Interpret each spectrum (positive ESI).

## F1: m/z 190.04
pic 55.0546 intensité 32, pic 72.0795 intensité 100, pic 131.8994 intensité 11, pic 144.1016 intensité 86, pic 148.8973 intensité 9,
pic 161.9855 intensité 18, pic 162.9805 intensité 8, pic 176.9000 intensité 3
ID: Likely inorganic or metal-containing ion. A better scan would help confirm this. tR 5.1 min.

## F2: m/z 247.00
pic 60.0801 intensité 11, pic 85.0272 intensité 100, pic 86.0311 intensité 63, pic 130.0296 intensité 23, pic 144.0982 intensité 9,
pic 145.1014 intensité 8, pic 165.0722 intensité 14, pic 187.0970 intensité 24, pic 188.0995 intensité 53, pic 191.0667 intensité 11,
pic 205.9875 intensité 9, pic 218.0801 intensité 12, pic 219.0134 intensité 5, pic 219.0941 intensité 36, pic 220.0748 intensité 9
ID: Likely inorganic or metal-containing ion. A better scan would help confirm this. tR 5.1 min.

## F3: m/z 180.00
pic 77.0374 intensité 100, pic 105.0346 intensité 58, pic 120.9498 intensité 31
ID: Likely inorganic or metal-containing ion. A better scan would help confirm this. tR 5.2 min.

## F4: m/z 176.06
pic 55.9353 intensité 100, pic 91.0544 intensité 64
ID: Likely inorganic or metal-containing ion. A better scan would help confirm this. tR 5.2 min.

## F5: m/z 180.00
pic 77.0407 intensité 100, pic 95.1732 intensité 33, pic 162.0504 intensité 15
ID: Likely inorganic or metal-containing ion. A better scan would help confirm this. tR 5.3 min.

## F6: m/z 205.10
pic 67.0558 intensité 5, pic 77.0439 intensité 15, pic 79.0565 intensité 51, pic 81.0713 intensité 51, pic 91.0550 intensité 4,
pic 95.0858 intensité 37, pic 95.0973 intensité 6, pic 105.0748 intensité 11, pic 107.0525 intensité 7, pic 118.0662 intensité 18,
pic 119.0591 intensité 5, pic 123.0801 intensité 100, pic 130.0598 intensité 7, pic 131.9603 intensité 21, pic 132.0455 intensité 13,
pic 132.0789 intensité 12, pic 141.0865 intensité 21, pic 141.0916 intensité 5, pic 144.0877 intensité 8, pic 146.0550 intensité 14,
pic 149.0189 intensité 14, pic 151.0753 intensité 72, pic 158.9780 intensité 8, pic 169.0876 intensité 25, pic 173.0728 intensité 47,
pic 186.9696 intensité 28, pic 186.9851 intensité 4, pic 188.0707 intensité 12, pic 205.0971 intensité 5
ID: By mass alone: 95.0858 C7H11+. tR 5.0 min.

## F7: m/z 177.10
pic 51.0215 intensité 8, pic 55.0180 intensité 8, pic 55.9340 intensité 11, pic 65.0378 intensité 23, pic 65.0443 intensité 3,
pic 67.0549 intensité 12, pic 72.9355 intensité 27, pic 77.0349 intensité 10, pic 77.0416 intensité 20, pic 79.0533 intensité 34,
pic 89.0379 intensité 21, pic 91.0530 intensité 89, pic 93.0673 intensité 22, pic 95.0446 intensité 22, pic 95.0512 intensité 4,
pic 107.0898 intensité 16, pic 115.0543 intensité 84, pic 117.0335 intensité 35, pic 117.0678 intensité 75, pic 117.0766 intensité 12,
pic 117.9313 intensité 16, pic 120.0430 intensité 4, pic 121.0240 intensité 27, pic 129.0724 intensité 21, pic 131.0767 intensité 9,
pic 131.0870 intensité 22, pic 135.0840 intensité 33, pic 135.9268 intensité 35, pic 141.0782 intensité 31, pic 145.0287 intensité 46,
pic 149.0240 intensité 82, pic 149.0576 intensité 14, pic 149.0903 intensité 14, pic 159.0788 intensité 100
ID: By mass alone: 55.0180 C3H3O+. tR 5.0 min.

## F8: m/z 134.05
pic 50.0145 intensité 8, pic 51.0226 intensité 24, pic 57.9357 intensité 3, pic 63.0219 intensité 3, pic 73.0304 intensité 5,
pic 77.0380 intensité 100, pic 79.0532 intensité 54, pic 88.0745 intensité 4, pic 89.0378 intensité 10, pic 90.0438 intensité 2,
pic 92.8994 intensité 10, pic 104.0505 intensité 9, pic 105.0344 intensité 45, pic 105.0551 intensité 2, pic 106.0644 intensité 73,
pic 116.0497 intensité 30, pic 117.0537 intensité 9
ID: Likely inorganic or metal-containing ion. A better scan would help confirm this. tR 5.1 min.

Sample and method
Organism: Mus musculus
Mass spectrometer: ABI Sciex 5600 TripleTOF
Preparation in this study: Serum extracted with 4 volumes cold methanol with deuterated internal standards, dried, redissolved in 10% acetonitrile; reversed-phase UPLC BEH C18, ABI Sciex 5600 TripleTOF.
This injection: material: serum; treatment: none (chow diet); genotype: Ahr heterozygous (Ahr+/-); chromatography: Reversed phase; ACQUITY UPLC BEH C18 (100 x 2.1mm,1.7um)
Title: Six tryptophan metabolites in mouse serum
